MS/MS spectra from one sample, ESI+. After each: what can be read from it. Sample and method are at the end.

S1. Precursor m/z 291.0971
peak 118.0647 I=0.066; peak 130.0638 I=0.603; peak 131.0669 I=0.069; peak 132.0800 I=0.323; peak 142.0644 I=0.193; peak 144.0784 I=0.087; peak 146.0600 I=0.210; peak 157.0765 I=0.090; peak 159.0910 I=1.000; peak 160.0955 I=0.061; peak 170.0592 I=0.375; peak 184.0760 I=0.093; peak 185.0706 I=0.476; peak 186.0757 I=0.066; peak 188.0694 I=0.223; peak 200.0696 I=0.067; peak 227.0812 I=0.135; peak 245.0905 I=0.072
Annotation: Tentatively Malonyltryptophan, O=C(O)CC(=O)NC(Cc1c[nH]c2ccccc12)C(=O)O (C14H14N2O5, [M+H]+). Likely class: Carboxylic acids and derivatives. (p = 0.66). Retention time: 3.6 min.
Candidates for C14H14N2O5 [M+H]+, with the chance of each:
  0.66 Malonyltryptophan, O=C(O)CC(=O)NC(Cc1c[nH]c2ccccc12)C(=O)O
  0.34 something else
Peak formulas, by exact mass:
  118.0647 = C8H8N+
  130.0638 = C9H8N+
  132.0800 = C9H10N+
  142.0644 = C10H8N+
  146.0600 = C9H8NO+
  157.0765 = C10H9N2+
  159.0910 = C10H11N2+
  170.0592 = C11H8NO+
  184.0760 = C12H10NO+
  185.0706 = C11H9N2O+
  188.0694 = C11H10NO2+
  200.0696 = C12H10NO2+ loss of C2H5NO3
  227.0812 = C13H11N2O2+ loss of CH2O2 + H2O
  245.0905 = C13H13N2O3+ loss of CH2O2

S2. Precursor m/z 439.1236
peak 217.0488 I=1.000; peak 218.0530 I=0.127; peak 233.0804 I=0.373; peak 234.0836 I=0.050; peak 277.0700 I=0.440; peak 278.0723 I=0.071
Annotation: Losses from the precursor: C6H10O5 to 277.0700. Ranked ion formulas (unconfirmed): C14H24N4O10P+, score 0.09. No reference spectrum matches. Retention time: 3.6 min.

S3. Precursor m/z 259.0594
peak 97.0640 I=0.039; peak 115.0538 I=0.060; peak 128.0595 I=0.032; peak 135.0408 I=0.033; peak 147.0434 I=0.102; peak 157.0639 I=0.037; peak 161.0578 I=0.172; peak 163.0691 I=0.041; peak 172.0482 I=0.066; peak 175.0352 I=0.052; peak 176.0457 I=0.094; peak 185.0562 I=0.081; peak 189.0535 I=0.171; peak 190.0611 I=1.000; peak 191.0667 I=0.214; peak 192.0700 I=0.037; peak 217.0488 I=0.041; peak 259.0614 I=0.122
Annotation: Best ion formula, uncertain: C14H11O5+. (p = 0.73). Retention time: 3.6 min.
Peak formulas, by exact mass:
  115.0538 = C9H7+
  147.0434 = C9H7O2+
  161.0578 = C10H9O2+ loss of C4H2O3
  189.0535 = C11H9O3+ loss of C3H2O2
  217.0488 = C12H9O4+ loss of C2H2O
  259.0614 = precursor

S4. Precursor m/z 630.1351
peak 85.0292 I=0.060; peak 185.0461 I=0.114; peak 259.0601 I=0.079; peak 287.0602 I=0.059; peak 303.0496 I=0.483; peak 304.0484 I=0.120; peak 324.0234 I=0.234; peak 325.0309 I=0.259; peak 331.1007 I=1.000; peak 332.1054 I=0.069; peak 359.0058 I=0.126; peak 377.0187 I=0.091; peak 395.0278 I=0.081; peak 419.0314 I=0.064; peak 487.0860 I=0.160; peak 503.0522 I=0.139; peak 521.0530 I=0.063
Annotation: Low-mass fragments fit 85.0292 C4H5O2+. Ranked ion formulas (unconfirmed): C25H28NO18+, score 0.13. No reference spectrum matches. Retention time: 3.8 min.

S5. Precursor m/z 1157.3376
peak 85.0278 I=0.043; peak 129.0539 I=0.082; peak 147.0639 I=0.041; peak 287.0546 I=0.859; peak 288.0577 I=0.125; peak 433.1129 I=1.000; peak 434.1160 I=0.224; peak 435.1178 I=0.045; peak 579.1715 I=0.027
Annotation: [2M+H]+ of C27H30O14; a weak lead is Isorhoifolin, CC1OC(OCC2OC(Oc3cc(O)c4c(=O)cc(-c5ccc(O)cc5)oc4c3)C(O)C(O)C2O)C(O)C(O)C1O or something close to it. Another ion of the same compound would help confirm this. (p = 0.62). Retention time: 3.9 min.
Peak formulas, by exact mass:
  85.0278 = C4H5O2+
  129.0539 = C6H9O3+
  147.0639 = C6H11O4+
  287.0546 = C15H11O6+

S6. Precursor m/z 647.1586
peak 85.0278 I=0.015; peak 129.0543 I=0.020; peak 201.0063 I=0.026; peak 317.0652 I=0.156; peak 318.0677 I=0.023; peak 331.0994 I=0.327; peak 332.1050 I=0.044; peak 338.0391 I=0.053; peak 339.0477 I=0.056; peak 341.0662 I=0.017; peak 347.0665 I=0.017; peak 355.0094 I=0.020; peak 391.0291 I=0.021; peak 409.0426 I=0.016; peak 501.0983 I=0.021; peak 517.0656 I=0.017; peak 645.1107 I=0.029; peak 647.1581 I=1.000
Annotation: C28H32NaO16+; most likely C28H32O16 as [M+Na]+. No structure assigned. Likely class: Flavonoids. (p = 0.96). Retention time: 4.1 min.
Candidates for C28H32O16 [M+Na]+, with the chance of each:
  0.06 Isorhamnetin 3-O-neohesperidoside, COc1cc(-c2oc3cc(O)cc(O)c3c(=O)c2OC2OC(CO)C(O)C(O)C2OC2OC(C)C(O)C(O)C2O)ccc1O
  0.04 7-O-Methylrutin, COc1cc(O)c2c(=O)c(OC3OC(COC4OC(C)C(O)C(O)C4O)C(O)C(O)C3O)c(-c3ccc(O)c(O)c3)oc2c1
  0.90 something else
Peak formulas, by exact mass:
  85.0278 = C4H5O2+
  129.0543 = C6H9O3+
  317.0652 = C16H13O7+
  409.0426 = C17H13O12+
  501.0983 = C22H22NaO12+
  647.1581 = precursor

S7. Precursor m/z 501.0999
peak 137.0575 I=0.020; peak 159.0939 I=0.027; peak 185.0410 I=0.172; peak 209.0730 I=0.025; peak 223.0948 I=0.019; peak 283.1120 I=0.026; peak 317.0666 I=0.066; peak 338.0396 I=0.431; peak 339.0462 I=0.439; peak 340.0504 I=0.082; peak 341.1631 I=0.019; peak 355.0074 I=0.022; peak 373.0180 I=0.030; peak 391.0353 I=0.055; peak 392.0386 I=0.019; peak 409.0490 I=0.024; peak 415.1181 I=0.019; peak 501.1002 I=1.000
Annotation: [M+Na]+ of C22H22O12; probably Isorhamnetin-3-O-glucoside, COc1cc(-c2oc3cc(O)cc(O)c3c(=O)c2OC2OC(CO)C(O)C(O)C2O)ccc1O or a near isomer. Likely class: Flavonoids. (p = 0.89). Retention time: 4.1 min.
Candidates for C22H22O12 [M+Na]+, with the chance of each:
  0.22 Rhamnetin 3-galactoside, COc1cc(O)c2c(=O)c(OC3OC(CO)C(O)C(O)C3O)c(-c3ccc(O)c(O)c3)oc2c1
  0.20 Isorhamnetin-3-O-glucoside, COc1cc(-c2oc3cc(O)cc(O)c3c(=O)c2OC2OC(CO)C(O)C(O)C2O)ccc1O
  0.58 something else
Peak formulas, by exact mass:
  137.0575 = C6H10NaO2+
  185.0410 = C6H10NaO5+
  317.0666 = C16H13O7+
  339.0462 = C16H12NaO7+
  355.0074 = C15H8NaO9+
  409.0490 = C19H14NaO9+ loss of C3H8O3
  501.1002 = precursor

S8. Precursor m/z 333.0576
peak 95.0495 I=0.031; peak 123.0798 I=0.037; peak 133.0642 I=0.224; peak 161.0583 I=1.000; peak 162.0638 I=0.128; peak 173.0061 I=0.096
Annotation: Ranked ion formulas (unconfirmed): C14H14NaO8+, score 0.37; C12H17N2O5S2+, score 0.09. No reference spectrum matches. Retention time: 4.1 min.

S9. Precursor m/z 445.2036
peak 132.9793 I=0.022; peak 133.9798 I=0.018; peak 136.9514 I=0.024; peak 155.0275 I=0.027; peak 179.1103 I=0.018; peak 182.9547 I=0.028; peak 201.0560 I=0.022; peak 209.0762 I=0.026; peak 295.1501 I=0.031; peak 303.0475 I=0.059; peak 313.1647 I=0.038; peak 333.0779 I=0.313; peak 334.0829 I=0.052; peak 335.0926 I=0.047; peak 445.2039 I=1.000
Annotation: [M+Na]+ of C19H34O10; a weak lead is 1-Octen-3-yl primeveroside, C=CC(CCCCC)OC1OC(COC2OCC(O)C(O)C2O)C(O)C(O)C1O or something close to it. Likely class: Fatty Acyls. This scan alone may not settle the call. (p = 0.60). Retention time: 4.3 min.
Candidates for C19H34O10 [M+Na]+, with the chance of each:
  0.31 1-Octen-3-yl primeveroside, C=CC(CCCCC)OC1OC(COC2OCC(O)C(O)C2O)C(O)C(O)C1O
  0.69 something else
Peak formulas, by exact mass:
  209.0762 = C9H14NaO4+
  313.1647 = C16H25O6+
  333.0779 = C11H18NaO10+
  335.0926 = C11H20NaO10+
  445.2039 = precursor

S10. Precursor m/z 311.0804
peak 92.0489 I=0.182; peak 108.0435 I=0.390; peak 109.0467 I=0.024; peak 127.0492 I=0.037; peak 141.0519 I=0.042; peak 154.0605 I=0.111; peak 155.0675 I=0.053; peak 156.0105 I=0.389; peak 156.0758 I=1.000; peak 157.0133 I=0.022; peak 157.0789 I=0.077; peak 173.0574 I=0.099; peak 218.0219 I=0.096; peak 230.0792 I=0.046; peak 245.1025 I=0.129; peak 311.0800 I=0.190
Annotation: Likely Sulfadimethoxine, COc1cc(NS(=O)(=O)c2ccc(N)cc2)nc(OC)n1 (C12H14N4O4S, [M+H]+). Likely class: Benzene and substituted derivatives. (p = 0.79). Retention time: 4.3 min.
Candidates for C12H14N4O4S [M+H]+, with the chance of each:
  0.79 Sulfadimethoxine, COc1cc(NS(=O)(=O)c2ccc(N)cc2)nc(OC)n1
  0.09 sulphamoprine, COc1cc(OC)nc(NS(=O)(=O)c2ccc(N)cc2)n1
  0.05 Sulfadoxine, COc1ncnc(NS(=O)(=O)c2ccc(N)cc2)c1OC
  0.07 something else
Peak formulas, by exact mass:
  92.0489 = C6H6N+ (*c1ccc(N)cc1)
  108.0435 = C6H6NO+
  154.0605 = C6H8N3O2+ (*Nc1cc(OC)nc(OC)n1)
  156.0105 = C6H6NO2S+ (*S(=O)(=O)c1ccc(N)cc1)
  156.0758 = C6H10N3O2+ (*Nc1cc(OC)nc(OC)n1)
  218.0219 = C6H8N3O4S+ (*S(=O)(=O)Nc1cc(OC)nc(OC)n1)
  245.1025 = C12H13N4O2+ loss of H2O2S
  311.0800 = precursor

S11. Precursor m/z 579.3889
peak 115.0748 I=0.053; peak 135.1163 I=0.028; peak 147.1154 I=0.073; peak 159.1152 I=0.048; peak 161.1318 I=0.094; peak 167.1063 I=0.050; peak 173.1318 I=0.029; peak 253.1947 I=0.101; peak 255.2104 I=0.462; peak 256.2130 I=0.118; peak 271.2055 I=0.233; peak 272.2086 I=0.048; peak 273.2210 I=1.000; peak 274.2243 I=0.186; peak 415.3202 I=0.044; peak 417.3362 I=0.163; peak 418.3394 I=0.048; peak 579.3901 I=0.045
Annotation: [M+H]+ of C33H54O8; a weak lead is Timosaponin a1, CC1CCC2(OC1)OC1CC3C4CCC5CC(OC6OC(CO)C(O)C(O)C6O)CCC5(C)C4CCC3(C)C1C2C or something close to it. (p = 0.70). Retention time: 4.6 min.
Candidates, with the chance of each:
  0.20 Timosaponin a1, CC1CCC2(OC1)OC1CC3C4CCC5CC(OC6OC(CO)C(O)C(O)C6O)CCC5(C)C4CCC3(C)C1C2C as [M+H]+
  0.07 Asparagoside B, CC(CCC1(O)OC2CC3C4CCC5CC(O)CCC5(C)C4CCC3(C)C2C1C)COC1OC(CO)C(O)C(O)C1O as [M+H-H2O]+
  0.73 something else
Peak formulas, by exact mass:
  115.0748 = C6H11O2+
  147.1154 = C11H15+
  159.1152 = C12H15+
  161.1318 = C12H17+
  167.1063 = C10H15O2+
  253.1947 = C19H25+
  255.2104 = C19H27+
  271.2055 = C19H27O+
  273.2210 = C19H29O+
  415.3202 = C27H43O3+
  417.3362 = C27H45O3+
  579.3901 = precursor

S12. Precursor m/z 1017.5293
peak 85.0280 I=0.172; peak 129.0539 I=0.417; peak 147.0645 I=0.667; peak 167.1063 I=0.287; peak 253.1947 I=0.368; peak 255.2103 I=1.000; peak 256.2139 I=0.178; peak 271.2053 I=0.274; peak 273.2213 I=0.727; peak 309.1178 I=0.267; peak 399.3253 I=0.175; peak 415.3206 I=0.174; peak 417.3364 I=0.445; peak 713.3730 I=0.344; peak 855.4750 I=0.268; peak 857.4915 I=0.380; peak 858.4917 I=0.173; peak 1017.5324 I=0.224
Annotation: Best ion formula, uncertain: C50H81O21+. Likely class: Steroids and steroid derivatives. (p = 0.74). Retention time: 4.7 min.
Candidates, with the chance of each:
  0.22 Parisaponin I, CC(CCC1(O)OC2CC3C4CC=C5CC(OC6OC(CO)C(OC7OC(CO)C(O)C7O)C(O)C6OC6OC(C)C(O)C(O)C6O)CCC5(C)C4CCC3(C)C2C1C)COC1OC(CO)C(O)C(O)C1O as [M+H-H2O]+
  0.05 CC1CCC2(OC1)OC1CC3C4CC=C5CC(OC6OC(CO)C(O)C(O)C6OC6OC(C)C(OC7OC(CO)C(O)C7O)C(OC7OC(CO)C(O)C(O)C7O)C6O)CCC5(C)C4CCC3(C)C1C2C as [M+H]+
  0.04 Parisyunnanoside B, CC1=C(CCC(C)COC2OC(CO)C(O)C(O)C2O)OC2CC3C4CC=C5CC(OC6OC(CO)C(OC7OC(CO)C(O)C7O)C(O)C6OC6OC(C)C(O)C(O)C6O)CCC5(C)C4CCC3(C)C12 as [M+H]+
  0.03 CC(CCC1(O)OC2CC3C4CC=C5CC(OC6OC(CO)C(OC7OC(CO)C(O)C7O)C(OC7OC(C)C(O)C(O)C7O)C6O)CCC5(C)C4CCC3(C)C2C1C)COC1OC(CO)C(O)C(O)C1O as [M+H-H2O]+
  0.03 CC1CCC2(OC1)OC1CC3C4CC=C5CC(OC6OCC(OC7OC(CO)C(OC8OC(CO)C(O)C(O)C8O)C(O)C7O)C(O)C6OC6OC(C)C(O)C(O)C6O)CCC5(C)C4CCC3(C)C1C2C as [M+H]+
  0.63 something else
Peak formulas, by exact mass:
  85.0280 = C4H5O2+
  129.0539 = C6H9O3+
  147.0645 = C6H11O4+
  167.1063 = C10H15O2+
  253.1947 = C19H25+
  255.2103 = C19H27+
  271.2053 = C19H27O+
  273.2213 = C19H29O+
  309.1178 = C12H21O9+
  399.3253 = C27H43O2+
  415.3206 = C27H43O3+
  417.3364 = C27H45O3+
  1017.5324 = precursor

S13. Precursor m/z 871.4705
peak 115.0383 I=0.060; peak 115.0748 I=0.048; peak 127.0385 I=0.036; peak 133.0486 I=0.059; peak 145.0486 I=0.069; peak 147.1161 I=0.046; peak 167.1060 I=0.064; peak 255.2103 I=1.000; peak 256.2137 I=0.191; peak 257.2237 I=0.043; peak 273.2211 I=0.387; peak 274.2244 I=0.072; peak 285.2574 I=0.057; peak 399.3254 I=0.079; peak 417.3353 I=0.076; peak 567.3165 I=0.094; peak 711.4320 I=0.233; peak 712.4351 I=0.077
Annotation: C44H71O17+; most likely C44H70O17 as [M+H]+. No structure assigned. (p = 0.85). Retention time: 4.7 min.
Peak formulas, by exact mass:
  115.0383 = C5H7O3+
  115.0748 = C6H11O2+
  133.0486 = C5H9O4+
  145.0486 = C6H9O4+
  147.1161 = C11H15+
  167.1060 = C10H15O2+
  255.2103 = C19H27+
  257.2237 = C19H29+
  273.2211 = C19H29O+
  285.2574 = C21H33+
  399.3254 = C27H43O2+
  417.3353 = C27H45O3+
  567.3165 = C30H47O10+
  711.4320 = C38H63O12+

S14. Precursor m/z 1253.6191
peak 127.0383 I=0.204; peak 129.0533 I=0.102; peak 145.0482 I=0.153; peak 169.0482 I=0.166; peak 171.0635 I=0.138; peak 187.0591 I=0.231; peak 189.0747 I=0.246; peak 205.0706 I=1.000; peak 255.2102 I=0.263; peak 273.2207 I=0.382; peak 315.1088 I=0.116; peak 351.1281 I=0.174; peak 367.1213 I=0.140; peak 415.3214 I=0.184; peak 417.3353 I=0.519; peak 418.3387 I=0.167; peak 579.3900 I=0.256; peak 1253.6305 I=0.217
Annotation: C59H97O28+; most likely C59H96O28 as [M+H]+. No structure assigned. This scan alone may not settle the call. (p = 0.91). Retention time: 4.7 min.
Peak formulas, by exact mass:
  127.0383 = C6H7O3+
  129.0533 = C6H9O3+
  145.0482 = C6H9O4+
  169.0482 = C8H9O4+
  171.0635 = C8H11O4+
  187.0591 = C8H11O5+
  189.0747 = C8H13O5+
  205.0706 = C8H13O6+
  255.2102 = C19H27+
  273.2207 = C19H29O+
  315.1088 = C14H19O8+
  351.1281 = C14H23O10+
  367.1213 = C14H23O11+
  415.3214 = C27H43O3+
  417.3353 = C27H45O3+

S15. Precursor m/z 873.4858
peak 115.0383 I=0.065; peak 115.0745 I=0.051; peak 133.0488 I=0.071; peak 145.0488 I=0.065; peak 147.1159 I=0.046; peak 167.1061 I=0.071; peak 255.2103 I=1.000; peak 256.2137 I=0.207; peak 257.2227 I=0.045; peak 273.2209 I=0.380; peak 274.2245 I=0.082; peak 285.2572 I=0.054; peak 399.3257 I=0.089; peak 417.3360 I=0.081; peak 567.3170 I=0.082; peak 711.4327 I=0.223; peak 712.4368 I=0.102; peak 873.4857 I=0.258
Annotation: C44H73O17+; most likely C44H72O17 as [M+H]+. No structure assigned. (p = 0.86). Retention time: 4.8 min.
Candidates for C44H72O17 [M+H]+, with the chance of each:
  0.11 CC1=C(CCC(C)COC2OC(CO)C(O)C(O)C2O)OC2CC3C4CCC5CC(OC6OC(COC7OCC(O)C(O)C7O)C(O)C(O)C6O)CCC5(C)C4CCC3(C)C12
  0.05 CC1CCC2(OC1)OC1CC3C4CCC5CC(OC6OC(COC7OCC(O)C(O)C7O)C(OC7OC(CO)C(O)C(O)C7O)C(O)C6O)CCC5(C)C4CCC3(C)C1C2C
  0.03 Capsicoside C2, CC1CCC2(OC1)OC1CC3C4CCC5CC(OC6OC(CO)C(OC7OC(CO)C(O)C(OC8OCC(O)C(O)C8O)C7O)C(O)C6O)CCC5(C)C4CCC3(C)C1C2C
  0.03 CC1CCC2(OC1)OC1CC3C4CCC5CC(OC6OC(CO)C(O)C(OC7OCC(O)C(O)C7O)C6OC6OC(CO)C(O)C(O)C6O)CCC5(C)C4CCC3(C)C1C2C
  0.78 something else
Peak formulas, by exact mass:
  115.0383 = C5H7O3+
  115.0745 = C6H11O2+
  133.0488 = C5H9O4+
  145.0488 = C6H9O4+
  147.1159 = C11H15+
  167.1061 = C10H15O2+
  255.2103 = C19H27+
  273.2209 = C19H29O+
  285.2572 = C21H33+
  399.3257 = C27H43O2+
  417.3360 = C27H45O3+
  567.3170 = C30H47O10+
  711.4327 = C38H63O12+
  873.4857 = precursor

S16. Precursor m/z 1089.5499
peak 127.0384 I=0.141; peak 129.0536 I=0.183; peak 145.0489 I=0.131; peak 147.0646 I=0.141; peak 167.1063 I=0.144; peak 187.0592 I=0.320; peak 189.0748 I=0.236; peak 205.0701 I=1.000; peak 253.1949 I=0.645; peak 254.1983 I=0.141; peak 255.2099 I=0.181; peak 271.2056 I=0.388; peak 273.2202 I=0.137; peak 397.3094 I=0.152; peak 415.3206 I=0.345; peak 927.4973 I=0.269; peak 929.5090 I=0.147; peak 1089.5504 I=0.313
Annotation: [M+H-H2O]+ of C53H86O24; a weak lead is CC(=O)OCC1OC(OC2C(O)C(CO)OC(OC3CCC4(C)C(=CCC5C4CCC4(C)C5CC5OC(O)(CCC(C)COC6OC(C)C(O)C(O)C6O)C(C)C54)C3)C2O)C(O)C(OC2OC(CO)C(O)C(O)C2O)C1O or something close to it. Likely class: Steroids and steroid derivatives. (p = 0.51). Retention time: 4.8 min.
Peak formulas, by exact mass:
  127.0384 = C6H7O3+
  129.0536 = C6H9O3+
  145.0489 = C6H9O4+
  147.0646 = C6H11O4+
  167.1063 = C10H15O2+
  187.0592 = C8H11O5+
  189.0748 = C8H13O5+
  205.0701 = C8H13O6+
  253.1949 = C19H25+
  255.2099 = C19H27+
  271.2056 = C19H27O+
  273.2202 = C19H29O+
  397.3094 = C27H41O2+
  415.3206 = C27H43O3+
  1089.5504 = precursor

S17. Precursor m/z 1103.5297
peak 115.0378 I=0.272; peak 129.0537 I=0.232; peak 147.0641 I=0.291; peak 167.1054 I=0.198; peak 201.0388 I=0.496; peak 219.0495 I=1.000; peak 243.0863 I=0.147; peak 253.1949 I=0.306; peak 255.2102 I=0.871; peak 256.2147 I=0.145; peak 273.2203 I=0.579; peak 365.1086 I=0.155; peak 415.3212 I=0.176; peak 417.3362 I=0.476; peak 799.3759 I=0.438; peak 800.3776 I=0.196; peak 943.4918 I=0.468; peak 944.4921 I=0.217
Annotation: Best ion formula, uncertain: C53H83O24+. (p = 0.55). Retention time: 4.8 min.
Candidates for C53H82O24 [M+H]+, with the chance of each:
  0.07 CC1OC(OC2C(OC(=O)C34CCC(C)(C)CC3C3=CCC5C6(C)CC(=O)C(OC7OC(CO)C(O)C(O)C7O)C(C)(C(=O)O)C6CCC5(C)C3(C)CC4)OC(CO)C(O)C2O)C(O)C(O)C1OC1OCC(O)C(O)C1O
  0.06 CC1OC(OC2C(OC3C(OC4CCC5(C)C(CCC6(C)C5CC=C5C7CC(C)(C(=O)O)CC(=O)C7(C)CCC56C)C4(C)CO)OC(C(=O)O)C(O)C3O)OC(CO)C(O)C2OC2OCC(O)C(O)C2O)C(O)C(O)C1O
  0.05 CC1OC(OCC2OC(OC3CCC4(C)C(CCC5(C)C4CC=C4C6CC(C)(C(=O)O)C7CC6(C(=O)O7)C(O)CC45C)C3(C)C)C(OC3OC(CO)C(O)C(O)C3O)C(O)C2O)C(OC2OCC(O)C(O)C2O)C(O)C1O
  0.04 CC1OC(OC(=O)C23CCC(C)(C)CC2C2=CCC4C5(C(=O)O)CCC(O)C(C)(C(=O)O)C5CCC4(C)C2(C)CC3)C(OC2OC(C)C(OC3OC(CO)C(OC4OCC(O)C(O)C4O)C(O)C3O)C(O)C2O)C(O)C1O
  0.78 something else
Peak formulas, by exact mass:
  115.0378 = C5H7O3+
  129.0537 = C6H9O3+
  147.0641 = C6H11O4+
  167.1054 = C10H15O2+
  201.0388 = C8H9O6+
  219.0495 = C8H11O7+
  243.0863 = C11H15O6+
  253.1949 = C19H25+
  255.2102 = C19H27+
  273.2203 = C19H29O+
  365.1086 = C14H21O11+
  415.3212 = C27H43O3+
  417.3362 = C27H45O3+

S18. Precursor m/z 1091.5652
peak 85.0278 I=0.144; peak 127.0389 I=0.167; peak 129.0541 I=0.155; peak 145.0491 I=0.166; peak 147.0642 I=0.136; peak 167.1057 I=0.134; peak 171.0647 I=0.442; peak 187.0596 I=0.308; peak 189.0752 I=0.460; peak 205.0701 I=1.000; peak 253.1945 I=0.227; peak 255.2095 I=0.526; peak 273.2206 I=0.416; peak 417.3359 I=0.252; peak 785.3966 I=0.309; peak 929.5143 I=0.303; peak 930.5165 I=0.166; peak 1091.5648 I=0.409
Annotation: [M+H]+ of C53H86O23; a weak lead is CC(=O)OC1C(O)C(C)OC(OC2C(OC3CCC4(C)C(=CCC5C4CCC4(C)C5CC5OC(O)(CCC(C)COC6OC(CO)C(O)C(O)C6O)C(C)C54)C3)OC(CO)C(OC3OC(C)C(O)C(O)C3O)C2O)C1O or something close to it. Likely class: Steroids and steroid derivatives. (p = 0.52). Retention time: 4.8 min.
Peak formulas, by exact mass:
  85.0278 = C4H5O2+
  127.0389 = C6H7O3+
  129.0541 = C6H9O3+
  145.0491 = C6H9O4+
  147.0642 = C6H11O4+
  167.1057 = C10H15O2+
  171.0647 = C8H11O4+
  187.0596 = C8H11O5+
  189.0752 = C8H13O5+
  205.0701 = C8H13O6+
  253.1945 = C19H25+
  255.2095 = C19H27+
  273.2206 = C19H29O+
  417.3359 = C27H45O3+
  1091.5648 = precursor

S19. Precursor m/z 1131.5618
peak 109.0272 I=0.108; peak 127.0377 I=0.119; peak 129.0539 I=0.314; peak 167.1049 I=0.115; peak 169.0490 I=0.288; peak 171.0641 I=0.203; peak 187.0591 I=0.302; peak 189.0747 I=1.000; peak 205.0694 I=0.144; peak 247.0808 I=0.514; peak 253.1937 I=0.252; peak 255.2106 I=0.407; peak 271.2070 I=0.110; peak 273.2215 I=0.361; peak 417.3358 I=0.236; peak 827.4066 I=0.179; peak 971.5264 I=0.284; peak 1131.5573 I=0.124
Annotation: Best ion formula, uncertain: C55H87O24+. (p = 0.72). Retention time: 5.0 min.
Candidates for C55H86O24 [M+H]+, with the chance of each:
  0.35 CC(=O)OCC1OC(OCC2OC(OC(=O)C34CCC(C)(C(=O)O)CC3C3=CCC5C6(C)CCC(OC7OCC(O)C(O)C7OC7OC(C)C(O)C(O)C7O)C(C)(C)C6CCC5(C)C3(C)CC4)C(O)C(O)C2O)C(O)C(O)C1O
  0.13 CC(=O)OCC1OC(OCC2OC(OC(=O)C34CCC(C)(C(=O)O)CC3C3=CCC5C6(C)CCC(OC7OCC(O)C(O)C7O)C(C)(C)C6CCC5(C)C3(C)CC4)C(O)C(O)C2O)C(O)C(O)C1OC1OC(C)C(O)C(O)C1O
  0.04 CC(=O)OC1C(C)OC(OC(=O)C23CCC(C)(C)CC2C2=CCC4C5(C)CC(O)C(OC6OC(CO)C(O)C(O)C6O)C(C)(C(=O)O)C5CCC4(C)C2(C)CC3)C(OC2OC(C)C(O)C(O)C2O)C1OC1OCC(O)(CO)C1O
  0.04 CC(=O)OC1COC(OC2CCC3(C)C(CCC4(C)C3CC=C3C5CC(C)(C(=O)O)CCC5(C(=O)OC5OC(COC6OC(CO)C(OC7OC(C)C(O)C(O)C7O)C(O)C6O)C(O)C(O)C5O)CCC34C)C2(C)C)C(O)C1O
  0.44 something else
Peak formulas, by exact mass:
  109.0272 = C6H5O2+
  127.0377 = C6H7O3+
  129.0539 = C6H9O3+
  167.1049 = C10H15O2+
  169.0490 = C8H9O4+
  171.0641 = C8H11O4+
  187.0591 = C8H11O5+
  189.0747 = C8H13O5+
  205.0694 = C8H13O6+
  247.0808 = C10H15O7+
  253.1937 = C19H25+
  255.2106 = C19H27+
  271.2070 = C19H27O+
  273.2215 = C19H29O+
  417.3358 = C27H45O3+
  1131.5573 = precursor

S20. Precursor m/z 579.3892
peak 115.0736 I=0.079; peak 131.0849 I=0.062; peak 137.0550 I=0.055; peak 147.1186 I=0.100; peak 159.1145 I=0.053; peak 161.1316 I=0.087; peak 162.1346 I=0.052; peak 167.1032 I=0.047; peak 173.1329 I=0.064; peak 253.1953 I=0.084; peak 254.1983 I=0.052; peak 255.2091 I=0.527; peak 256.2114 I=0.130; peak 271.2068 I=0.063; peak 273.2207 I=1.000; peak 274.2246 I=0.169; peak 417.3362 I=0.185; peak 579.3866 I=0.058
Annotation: [M+H]+ of C33H54O8; a weak lead is Timosaponin a1, CC1CCC2(OC1)OC1CC3C4CCC5CC(OC6OC(CO)C(O)C(O)C6O)CCC5(C)C4CCC3(C)C1C2C or something close to it. (p = 0.68). Retention time: 5.1 min.
Candidates, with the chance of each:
  0.19 Timosaponin a1, CC1CCC2(OC1)OC1CC3C4CCC5CC(OC6OC(CO)C(O)C(O)C6O)CCC5(C)C4CCC3(C)C1C2C as [M+H]+
  0.07 Asparagoside B, CC(CCC1(O)OC2CC3C4CCC5CC(O)CCC5(C)C4CCC3(C)C2C1C)COC1OC(CO)C(O)C(O)C1O as [M+H-H2O]+
  0.74 something else
Peak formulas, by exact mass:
  115.0736 = C6H11O2+
  131.0849 = C10H11+
  161.1316 = C12H17+
  173.1329 = C13H17+
  253.1953 = C19H25+
  255.2091 = C19H27+
  271.2068 = C19H27O+
  273.2207 = C19H29O+
  417.3362 = C27H45O3+
  579.3866 = precursor

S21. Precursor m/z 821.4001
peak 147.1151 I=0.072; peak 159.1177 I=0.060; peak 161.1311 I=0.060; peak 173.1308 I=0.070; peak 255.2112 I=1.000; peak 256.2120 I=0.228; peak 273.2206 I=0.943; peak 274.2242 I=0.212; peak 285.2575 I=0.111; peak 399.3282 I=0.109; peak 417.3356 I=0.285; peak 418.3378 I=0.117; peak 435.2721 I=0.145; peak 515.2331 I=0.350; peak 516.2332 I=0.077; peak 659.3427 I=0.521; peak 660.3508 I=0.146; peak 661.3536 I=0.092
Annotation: C39H65O16S+; most likely C39H64O16S as [M+H]+. No structure assigned. (p = 0.81). Retention time: 5.2 min.
Peak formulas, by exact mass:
  147.1151 = C11H15+
  159.1177 = C12H15+
  161.1311 = C12H17+
  173.1308 = C13H17+
  273.2206 = C19H29O+
  659.3427 = C33H55O11S+

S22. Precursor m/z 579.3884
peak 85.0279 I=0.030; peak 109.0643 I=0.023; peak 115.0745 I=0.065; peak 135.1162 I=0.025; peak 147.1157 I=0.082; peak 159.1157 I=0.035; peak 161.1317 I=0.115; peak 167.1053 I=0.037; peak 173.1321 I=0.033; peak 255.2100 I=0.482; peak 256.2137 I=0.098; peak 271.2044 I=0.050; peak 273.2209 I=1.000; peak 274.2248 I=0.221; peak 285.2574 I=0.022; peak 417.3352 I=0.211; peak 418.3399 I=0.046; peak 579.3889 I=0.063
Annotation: [M+H]+ of C33H54O8; probably Timosaponin a1, CC1CCC2(OC1)OC1CC3C4CCC5CC(OC6OC(CO)C(O)C(O)C6O)CCC5(C)C4CCC3(C)C1C2C or a near isomer. (p = 0.71). Retention time: 5.6 min.
Candidates, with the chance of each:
  0.20 Timosaponin a1, CC1CCC2(OC1)OC1CC3C4CCC5CC(OC6OC(CO)C(O)C(O)C6O)CCC5(C)C4CCC3(C)C1C2C as [M+H]+
  0.07 Asparagoside B, CC(CCC1(O)OC2CC3C4CCC5CC(O)CCC5(C)C4CCC3(C)C2C1C)COC1OC(CO)C(O)C(O)C1O as [M+H-H2O]+
  0.73 something else
Peak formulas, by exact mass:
  115.0745 = C6H11O2+
  147.1157 = C11H15+
  161.1317 = C12H17+
  255.2100 = C19H27+
  271.2044 = C19H27O+
  273.2209 = C19H29O+
  417.3352 = C27H45O3+
  579.3889 = precursor

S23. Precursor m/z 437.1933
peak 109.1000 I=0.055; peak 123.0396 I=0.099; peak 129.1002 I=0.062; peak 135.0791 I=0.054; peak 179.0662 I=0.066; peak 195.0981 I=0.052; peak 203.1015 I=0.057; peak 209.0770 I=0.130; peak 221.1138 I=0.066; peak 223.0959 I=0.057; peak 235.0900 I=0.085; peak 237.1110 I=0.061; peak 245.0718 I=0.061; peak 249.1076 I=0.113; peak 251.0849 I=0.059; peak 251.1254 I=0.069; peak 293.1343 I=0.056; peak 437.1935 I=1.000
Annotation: Best ion formula, uncertain: C24H30NaO6+. This scan alone may not settle the call. (p = 0.73). Retention time: 6.3 min.
Peak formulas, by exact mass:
  123.0396 = C5H8NaO2+
  179.0662 = C8H12NaO3+
  195.0981 = C9H16NaO3+
  203.1015 = C11H16NaO2+
  209.0770 = C9H14NaO4+
  221.1138 = C11H18NaO3+
  223.0959 = C12H15O4+
  249.1076 = C12H18NaO4+
  437.1935 = precursor

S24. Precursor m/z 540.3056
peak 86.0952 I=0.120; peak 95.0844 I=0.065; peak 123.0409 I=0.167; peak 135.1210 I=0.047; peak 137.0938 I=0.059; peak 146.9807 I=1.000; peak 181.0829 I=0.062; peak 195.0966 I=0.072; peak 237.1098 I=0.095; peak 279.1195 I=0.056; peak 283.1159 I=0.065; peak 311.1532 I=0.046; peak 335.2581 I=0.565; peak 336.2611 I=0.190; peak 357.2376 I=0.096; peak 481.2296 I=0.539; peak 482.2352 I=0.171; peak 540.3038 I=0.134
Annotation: C26H48NNaO7P+; most likely C26H48NO7P as [M+Na]+. No structure assigned. Likely class: Glycerophospholipids. (p = 0.93). Retention time: 6.4 min.
Peak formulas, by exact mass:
  86.0952 = C5H12N+
  95.0844 = C7H11+
  123.0409 = C5H8NaO2+
  137.0938 = C7H14NaO+
  146.9807 = C2H5NaO4P+
  181.0829 = C8H14NaO3+
  195.0966 = C9H16NaO3+
  335.2581 = C21H35O3+
  481.2296 = C23H39NaO7P+ loss of C3H9N
  540.3038 = precursor

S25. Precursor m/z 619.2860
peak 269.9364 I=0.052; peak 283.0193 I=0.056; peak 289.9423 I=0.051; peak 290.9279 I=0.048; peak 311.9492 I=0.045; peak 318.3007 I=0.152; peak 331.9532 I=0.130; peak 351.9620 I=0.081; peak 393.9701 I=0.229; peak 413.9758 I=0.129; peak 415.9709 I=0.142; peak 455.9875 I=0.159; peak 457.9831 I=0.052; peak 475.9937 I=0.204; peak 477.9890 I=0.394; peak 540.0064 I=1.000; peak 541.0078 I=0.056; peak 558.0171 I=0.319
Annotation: Composition C27H49NaO12P+; not identified further. This scan alone may not settle the call. Much of the strong signal is not assigned to this ion. Retention time: 6.5 min.

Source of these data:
Source given for the study: food metagenome
MS platform: maXis
Method: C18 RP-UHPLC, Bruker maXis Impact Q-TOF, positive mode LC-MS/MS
Material: food and beverage
Extract: ethanol
Project: Global Foodomics dataset 3500
Keywords: food
